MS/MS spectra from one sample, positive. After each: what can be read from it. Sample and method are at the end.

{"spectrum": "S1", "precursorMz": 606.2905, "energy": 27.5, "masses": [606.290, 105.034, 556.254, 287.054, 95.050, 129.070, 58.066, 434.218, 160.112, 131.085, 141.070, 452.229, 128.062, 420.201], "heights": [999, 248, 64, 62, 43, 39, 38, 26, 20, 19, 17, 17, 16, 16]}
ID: Ion formula probably C31H44NO11+.
Fragment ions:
  58.066: C3H8N+
  95.050: C6H7O+
  105.034: C7H5O+
  129.070: C10H9+
  131.085: C10H11+
  141.070: C11H9+
  160.112: C11H14N+
  287.054: C15H11O6+
  420.201: C22H30NO7+
  434.218: C23H32NO7+
  452.229: C23H34NO8+
  556.254: C30H38NO9+ loss of CH6O2
  606.290: precursor

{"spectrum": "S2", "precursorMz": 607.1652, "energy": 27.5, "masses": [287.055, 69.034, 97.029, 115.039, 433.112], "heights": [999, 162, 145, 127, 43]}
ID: [M+H]+ of C28H30O15; a weak lead is CC(=O)OC1C(CO)OC(Oc2c(-c3ccc(O)cc3)oc3cc(OC4OC(C)C(O)C(O)C4O)cc(O)c3c2=O)C1O or something close to it.
Fragment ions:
  69.034: C4H5O+
  97.029: C5H5O2+
  115.039: C5H7O3+
  287.055: C15H11O6+
  433.112: C21H21O10+

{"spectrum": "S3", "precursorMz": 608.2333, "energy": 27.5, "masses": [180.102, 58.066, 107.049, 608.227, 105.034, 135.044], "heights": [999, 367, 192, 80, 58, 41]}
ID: Fragments with one fitting formula: 107.049 C7H7O+, 58.066 C3H8N+.

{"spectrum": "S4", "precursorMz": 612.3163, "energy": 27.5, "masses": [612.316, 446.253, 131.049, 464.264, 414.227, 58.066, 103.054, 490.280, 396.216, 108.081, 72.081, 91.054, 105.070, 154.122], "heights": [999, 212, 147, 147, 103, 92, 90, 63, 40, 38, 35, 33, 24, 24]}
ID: Ion formula probably C34H46NO9+.
Fragment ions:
  58.066: C3H8N+
  72.081: C4H10N+
  91.054: C7H7+
  103.054: C8H7+
  105.070: C8H9+
  108.081: C7H10N+
  131.049: C9H7O+
  154.122: C9H16NO+
  396.216: C24H30NO4+
  414.227: C24H32NO5+
  446.253: C25H36NO6+
  464.264: C25H38NO7+
  490.280: C27H40NO7+
  612.316: precursor

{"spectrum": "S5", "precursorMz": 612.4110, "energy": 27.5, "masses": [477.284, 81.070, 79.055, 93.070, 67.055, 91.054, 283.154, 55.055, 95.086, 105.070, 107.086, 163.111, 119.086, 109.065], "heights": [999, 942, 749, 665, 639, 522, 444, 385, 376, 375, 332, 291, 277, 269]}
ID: Ion C33H58NO9+, likely [M+NH4]+ of C33H54O9; structure open.
Fragment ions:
  55.055: C4H7+
  67.055: C5H7+
  79.055: C6H7+
  81.070: C6H9+
  91.054: C7H7+
  93.070: C7H9+
  95.086: C7H11+
  105.070: C8H9+
  107.086: C8H11+
  109.065: C7H9O+
  119.086: C9H11+
  163.111: C11H15O+
  283.154: C15H23O5+

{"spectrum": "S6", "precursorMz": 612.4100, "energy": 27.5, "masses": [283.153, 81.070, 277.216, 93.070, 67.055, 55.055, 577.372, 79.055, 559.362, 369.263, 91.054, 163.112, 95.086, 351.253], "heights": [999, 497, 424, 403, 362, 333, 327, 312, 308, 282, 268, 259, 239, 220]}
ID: Ion C33H58NO9+, likely [M+NH4]+ of C33H54O9; structure open.
Fragment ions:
  55.055: C4H7+
  67.055: C5H7+
  79.055: C6H7+
  81.070: C6H9+
  91.054: C7H7+
  93.070: C7H9+
  95.086: C7H11+
  163.112: C11H15O+
  277.216: C18H29O2+
  283.153: C15H23O5+
  351.253: C21H35O4+
  369.263: C21H37O5+
  559.362: C33H51O7+ loss of 2 H2O + NH3
  577.372: C33H53O8+ loss of H2O + NH3

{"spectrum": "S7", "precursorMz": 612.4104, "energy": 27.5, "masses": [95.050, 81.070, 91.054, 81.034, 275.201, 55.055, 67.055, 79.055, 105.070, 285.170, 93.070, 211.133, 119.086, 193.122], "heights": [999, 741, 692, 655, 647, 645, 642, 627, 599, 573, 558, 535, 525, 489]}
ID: Ion formula probably C33H58NO9+.
Fragment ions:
  55.055: C4H7+
  67.055: C5H7+
  79.055: C6H7+
  81.034: C5H5O+
  81.070: C6H9+
  91.054: C7H7+
  93.070: C7H9+
  95.050: C6H7O+
  105.070: C8H9+
  119.086: C9H11+
  193.122: C12H17O2+
  211.133: C12H19O3+
  275.201: C18H27O2+
  285.170: C15H25O5+

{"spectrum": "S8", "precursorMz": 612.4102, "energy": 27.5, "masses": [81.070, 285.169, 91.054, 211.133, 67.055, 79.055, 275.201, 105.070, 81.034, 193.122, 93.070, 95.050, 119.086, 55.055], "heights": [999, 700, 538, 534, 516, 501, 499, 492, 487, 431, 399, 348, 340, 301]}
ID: Ion formula probably C33H58NO9+.
Fragment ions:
  55.055: C4H7+
  67.055: C5H7+
  79.055: C6H7+
  81.034: C5H5O+
  81.070: C6H9+
  91.054: C7H7+
  93.070: C7H9+
  95.050: C6H7O+
  105.070: C8H9+
  119.086: C9H11+
  193.122: C12H17O2+
  211.133: C12H19O3+
  275.201: C18H27O2+
  285.169: C15H25O5+

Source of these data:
Study organism: Aconitum carmichaelii
Acquired on: Q Exactive
Study: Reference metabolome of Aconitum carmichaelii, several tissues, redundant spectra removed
